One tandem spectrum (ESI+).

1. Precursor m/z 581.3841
95.086; 18 <C7H11+>
107.086; 5 <C8H11+>
119.086; 7 <C9H11+>
121.101; 5 <C9H13+>
131.086; 6 <C10H11+>
147.117; 9 <C11H15+>
161.133; 9 <C12H17+>
163.148; 9 <C12H19+>
167.071; 5 <C9H11O3+>
173.133; 21 <C13H17+>
185.133; 5 <C14H17+>
187.148; 9 <C14H19+>
201.164; 19 <C15H21+>
213.164; 10 <C16H21+>
227.180; 57 <C17H23+>
239.180; 8 <C18H23+>
241.195; 20 <C18H25+>
243.211; 46 <C18H27+>
401.320; 100 <C30H41+>
419.331; 8 <C30H43O+>
499.134; 5
581.385; 99 <C36H53O6+ precursor>
Result: Ion formula probably C36H53O6+. Confidence 0.67. tR 5.6 min.

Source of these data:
Organism or sample type: Petasites hybridus
Acquired on: Orbitrap Fusion
Sample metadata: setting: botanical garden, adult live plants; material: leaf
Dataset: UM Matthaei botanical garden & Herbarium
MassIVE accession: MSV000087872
